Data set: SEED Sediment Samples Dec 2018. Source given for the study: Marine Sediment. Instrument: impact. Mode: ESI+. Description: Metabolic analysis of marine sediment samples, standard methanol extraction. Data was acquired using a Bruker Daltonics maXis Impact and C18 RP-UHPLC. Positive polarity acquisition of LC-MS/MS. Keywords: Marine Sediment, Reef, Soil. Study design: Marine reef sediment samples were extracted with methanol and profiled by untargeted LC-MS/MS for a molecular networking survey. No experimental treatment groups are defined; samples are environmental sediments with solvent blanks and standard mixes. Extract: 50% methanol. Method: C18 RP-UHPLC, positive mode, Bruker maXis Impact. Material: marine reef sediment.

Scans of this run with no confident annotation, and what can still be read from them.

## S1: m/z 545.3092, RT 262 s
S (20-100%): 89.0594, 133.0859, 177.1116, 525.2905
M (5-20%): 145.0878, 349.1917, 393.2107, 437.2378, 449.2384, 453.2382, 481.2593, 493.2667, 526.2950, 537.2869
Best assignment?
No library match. No confident formula. By mass alone: 133.0859 C6H13O3+, 89.0594 C4H9O2+.

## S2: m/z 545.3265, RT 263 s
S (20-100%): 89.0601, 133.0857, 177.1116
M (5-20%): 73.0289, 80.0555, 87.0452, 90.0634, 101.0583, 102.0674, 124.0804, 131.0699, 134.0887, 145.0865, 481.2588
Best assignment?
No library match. No confident formula. By mass alone: 133.0857 C6H13O3+, 131.0699 C6H11O3+, 89.0601 C4H9O2+, 73.0289 C3H5O2+.

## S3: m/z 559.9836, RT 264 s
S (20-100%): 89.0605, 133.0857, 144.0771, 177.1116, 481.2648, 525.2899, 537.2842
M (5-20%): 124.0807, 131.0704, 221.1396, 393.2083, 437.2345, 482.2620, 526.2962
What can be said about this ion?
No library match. No confident formula. By mass alone: 133.0857 C6H13O3+, 131.0704 C6H11O3+.

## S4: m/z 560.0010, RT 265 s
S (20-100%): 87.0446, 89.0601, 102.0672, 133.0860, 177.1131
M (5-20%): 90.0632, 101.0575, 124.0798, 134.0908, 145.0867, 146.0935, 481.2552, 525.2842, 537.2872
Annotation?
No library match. No confident formula. By mass alone: 133.0860 C6H13O3+, 89.0601 C4H9O2+.

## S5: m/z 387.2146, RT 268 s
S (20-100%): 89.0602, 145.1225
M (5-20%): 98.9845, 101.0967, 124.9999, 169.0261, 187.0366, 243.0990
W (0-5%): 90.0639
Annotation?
[M+H]+ of C16H35O8P, probably bis[2-(2-butoxyethoxy)ethyl] hydrogen phosphate, CCCCOCCOCCOP(=O)(O)OCCOCCOCCCC. (p = 0.70).
Chance of each structure for C16H35O8P [M+H]+: 70% bis[2-(2-butoxyethoxy)ethyl] hydrogen phosphate, CCCCOCCOCCOP(=O)(O)OCCOCCOCCCC | 30% something else
Peak formulas, by exact mass: 89.0602 C4H9O2+ | 98.9845 H4O4P+ | 101.0967 C6H13O+ from *CCOCCCC | 124.9999 C2H6O4P+ | 145.1225 C8H17O2+ from *CCOCCOCCCC | 169.0261 C4H10O5P+ | 187.0366 C4H12O6P+ | 243.0990 C8H20O6P+ from *OP(=O)(O)OCCOCCOCCCC

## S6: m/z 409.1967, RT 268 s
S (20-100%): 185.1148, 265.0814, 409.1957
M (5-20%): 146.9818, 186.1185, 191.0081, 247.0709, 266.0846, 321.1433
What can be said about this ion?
Tentatively bis[2-(2-butoxyethoxy)ethyl] hydrogen phosphate, CCCCOCCOCCOP(=O)(O)OCCOCCOCCCC (C16H35O8P, [M+Na]+). (p = 0.69).
Chance of each structure for C16H35O8P [M+Na]+: 69% bis[2-(2-butoxyethoxy)ethyl] hydrogen phosphate, CCCCOCCOCCOP(=O)(O)OCCOCCOCCCC | 31% something else
Peak formulas, by exact mass: 146.9818 C2H5NaO4P+ | 185.1148 C8H18NaO3+ | 191.0081 C4H9NaO5P+ | 247.0709 C8H17NaO5P+ | 265.0814 C8H19NaO6P+ | 321.1433 C12H27NaO6P+ | 409.1957 precursor

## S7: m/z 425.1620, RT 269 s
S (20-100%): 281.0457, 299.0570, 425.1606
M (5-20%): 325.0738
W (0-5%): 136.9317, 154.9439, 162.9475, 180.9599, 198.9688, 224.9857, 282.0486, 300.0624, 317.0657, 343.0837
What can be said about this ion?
Likely metal adduct ion. (p = 0.51)

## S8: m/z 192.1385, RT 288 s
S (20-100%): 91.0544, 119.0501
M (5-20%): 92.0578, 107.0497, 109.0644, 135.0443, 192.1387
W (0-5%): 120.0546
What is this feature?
Composition C12H18NO+; not identified further. This scan alone may not settle the call.

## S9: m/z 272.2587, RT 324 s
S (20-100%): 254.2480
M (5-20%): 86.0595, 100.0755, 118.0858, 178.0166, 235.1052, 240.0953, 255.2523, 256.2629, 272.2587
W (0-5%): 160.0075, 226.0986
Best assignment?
Ion formula probably C16H34NO2+. This scan alone may not settle the call. (p = 0.88).
Peak formulas, by exact mass: 86.0595 C4H8NO+ | 100.0755 C5H10NO+ | 118.0858 C5H12NO2+ | 254.2480 C16H32NO+ | 272.2587 precursor

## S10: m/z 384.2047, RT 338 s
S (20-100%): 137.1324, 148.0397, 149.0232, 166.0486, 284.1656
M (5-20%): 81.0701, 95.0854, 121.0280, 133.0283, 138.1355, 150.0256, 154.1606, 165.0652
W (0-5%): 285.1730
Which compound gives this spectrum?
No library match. No confident formula. By mass alone: 137.1324 C10H17+, 95.0854 C7H11+, 81.0701 C6H9+.

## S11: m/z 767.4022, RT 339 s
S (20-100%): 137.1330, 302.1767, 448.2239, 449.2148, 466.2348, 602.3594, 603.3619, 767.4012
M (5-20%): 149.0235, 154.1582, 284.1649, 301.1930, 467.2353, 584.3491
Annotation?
C44H55N4O8+; most likely C44H54N4O8 as [M+H]+. No structure assigned. (p = 0.81).
Peak formulas, by exact mass: 137.1330 C10H17+ | 149.0235 C8H5O3+ | 154.1582 C10H20N+ | 284.1649 C18H22NO2+ | 302.1767 C21H22N2+• | 767.4012 precursor

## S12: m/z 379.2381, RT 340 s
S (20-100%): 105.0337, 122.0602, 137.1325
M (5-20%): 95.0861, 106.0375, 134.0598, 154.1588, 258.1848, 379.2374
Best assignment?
Tentatively N-[(5-benzamido-1,3,3-trimethylcyclohexyl)methyl]benzamide, CC1(C)CC(NC(=O)c2ccccc2)CC(C)(CNC(=O)c2ccccc2)C1 (C24H30N2O2, [M+H]+). (p = 0.65).
Chance of each structure for C24H30N2O2 [M+H]+: 65% N-[(5-benzamido-1,3,3-trimethylcyclohexyl)methyl]benzamide, CC1(C)CC(NC(=O)c2ccccc2)CC(C)(CNC(=O)c2ccccc2)C1 | 4% N-[4-(2-benzamidopropan-2-yl)-1-methylcyclohexyl]benzamide, CC1(NC(=O)c2ccccc2)CCC(C(C)(C)NC(=O)c2ccccc2)CC1 | 31% something else
Peak formulas, by exact mass: 95.0861 C7H11+ | 105.0337 C7H5O+ | 122.0602 C7H8NO+ | 134.0598 C8H8NO+ | 137.1325 C10H17+ | 154.1588 C10H20N+ | 258.1848 C17H24NO+ | 379.2374 precursor

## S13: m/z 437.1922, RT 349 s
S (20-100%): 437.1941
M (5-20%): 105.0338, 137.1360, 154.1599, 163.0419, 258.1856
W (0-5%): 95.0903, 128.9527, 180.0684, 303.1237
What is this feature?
Ion formula probably C24H30NaO6+. This scan alone may not settle the call.

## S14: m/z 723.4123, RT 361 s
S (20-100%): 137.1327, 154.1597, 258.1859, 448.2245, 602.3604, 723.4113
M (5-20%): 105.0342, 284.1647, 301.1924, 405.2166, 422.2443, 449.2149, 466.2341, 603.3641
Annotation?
C43H55N4O6+; most likely C43H54N4O6 as [M+H]+. No structure assigned. (p = 0.80).
Peak formulas, by exact mass: 105.0342 C7H5O+ | 137.1327 C10H17+ | 154.1597 C10H20N+ | 258.1859 C17H24NO+ | 284.1647 C18H22NO2+ | 405.2166 C25H29N2O3+ | 422.2443 C25H32N3O3+ | 466.2341 C26H32N3O5+ | 603.3641 C36H49N3O5+• | 723.4113 precursor

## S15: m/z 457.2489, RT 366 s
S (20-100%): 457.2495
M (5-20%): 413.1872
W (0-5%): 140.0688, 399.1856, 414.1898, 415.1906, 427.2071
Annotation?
Composition C29H33N2O3+; not identified further. This scan alone may not settle the call.

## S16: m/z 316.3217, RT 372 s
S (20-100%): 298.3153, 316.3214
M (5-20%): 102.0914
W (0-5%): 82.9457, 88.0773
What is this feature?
Ion formula probably C19H42NO2+.

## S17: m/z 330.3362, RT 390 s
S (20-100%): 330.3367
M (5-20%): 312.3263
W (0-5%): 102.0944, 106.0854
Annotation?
Composition C20H44NO2+; not identified further. (p = 1.00).
Chance of each structure: 30% eicosanoate, CCCCCCCCCCCCCCCCCCCC(=O)O as [M+NH4]+ | 7% 2-(dimethylamino)octadecane-3,5-diol, CCCCCCCCCCCCCC(O)CC(O)C(C)N(C)C as [M+H]+ | 63% something else
Peak formulas, by exact mass: 106.0854 C4H12NO2+ | 312.3263 C20H42NO+ | 330.3367 precursor

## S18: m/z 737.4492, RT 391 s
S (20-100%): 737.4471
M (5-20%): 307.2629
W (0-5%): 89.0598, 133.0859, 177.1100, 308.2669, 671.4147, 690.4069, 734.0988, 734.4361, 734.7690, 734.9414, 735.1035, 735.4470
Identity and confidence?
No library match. No confident formula. By mass alone: 133.0859 C6H13O3+, 89.0598 C4H9O2+.

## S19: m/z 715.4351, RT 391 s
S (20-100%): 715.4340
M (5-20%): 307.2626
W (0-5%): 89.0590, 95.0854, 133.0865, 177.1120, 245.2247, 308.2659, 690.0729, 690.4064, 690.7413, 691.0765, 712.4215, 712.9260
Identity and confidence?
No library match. No confident formula. By mass alone: 95.0854 C7H11+, 89.0590 C4H9O2+.

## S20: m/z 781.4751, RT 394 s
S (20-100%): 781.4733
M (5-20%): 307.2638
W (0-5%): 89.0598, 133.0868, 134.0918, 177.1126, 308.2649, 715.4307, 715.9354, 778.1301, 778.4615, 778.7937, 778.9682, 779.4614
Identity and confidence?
Ion formula probably C42H69O13+. This scan alone may not settle the call.

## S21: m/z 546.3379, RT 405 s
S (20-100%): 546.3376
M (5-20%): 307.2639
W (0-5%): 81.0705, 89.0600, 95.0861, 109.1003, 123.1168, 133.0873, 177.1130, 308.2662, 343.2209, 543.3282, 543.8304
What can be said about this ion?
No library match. No confident formula. By mass alone: 123.1168 C9H15+, 89.0600 C4H9O2+.

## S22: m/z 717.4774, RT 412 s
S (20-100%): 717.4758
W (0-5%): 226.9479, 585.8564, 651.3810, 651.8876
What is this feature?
Ion formula probably C44H66N2O4P+. This scan alone may not settle the call.

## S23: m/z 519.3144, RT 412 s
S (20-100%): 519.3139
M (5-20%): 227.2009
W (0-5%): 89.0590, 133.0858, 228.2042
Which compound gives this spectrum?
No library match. Formula candidates: C30H47O5S+ (71% of fragment height). The first would be C30H46O5S as [M+H]+.

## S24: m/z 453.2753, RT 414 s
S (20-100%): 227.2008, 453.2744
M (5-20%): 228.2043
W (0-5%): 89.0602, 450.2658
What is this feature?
Tentatively Repaglinide, CCOc1cc(CC(=O)NC(CC(C)C)c2ccccc2N2CCCCC2)ccc1C(=O)O (C27H36N2O4, [M+H]+). This scan alone may not settle the call. (p = 0.56).
Chance of each structure for C27H36N2O4 [M+H]+: 56% Repaglinide, CCOc1cc(CC(=O)NC(CC(C)C)c2ccccc2N2CCCCC2)ccc1C(=O)O | 44% something else
Peak formulas, by exact mass: 227.2008 C14H27O2+ | 453.2744 precursor

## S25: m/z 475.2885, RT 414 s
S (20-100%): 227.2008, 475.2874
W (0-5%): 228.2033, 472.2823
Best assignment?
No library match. Formula candidates: C22H44NaO9+ (60% of fragment height).

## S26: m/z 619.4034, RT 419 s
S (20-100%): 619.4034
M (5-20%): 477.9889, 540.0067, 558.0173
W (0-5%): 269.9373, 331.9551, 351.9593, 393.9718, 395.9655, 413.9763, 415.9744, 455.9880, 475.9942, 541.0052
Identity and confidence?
Ion formula probably C30H60NaO11+.

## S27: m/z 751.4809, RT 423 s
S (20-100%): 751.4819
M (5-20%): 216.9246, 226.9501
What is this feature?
Ion formula probably C36H72NaO14+. This scan alone may not settle the call.

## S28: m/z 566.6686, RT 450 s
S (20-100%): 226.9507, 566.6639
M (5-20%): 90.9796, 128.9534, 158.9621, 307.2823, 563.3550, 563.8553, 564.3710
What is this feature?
Likely inorganic or metal-containing ion. (p = 0.80)

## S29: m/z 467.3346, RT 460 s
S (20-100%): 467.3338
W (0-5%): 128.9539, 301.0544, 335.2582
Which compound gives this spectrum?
Likely siloxane background ion. This scan alone may not settle the call. (p = 0.93)
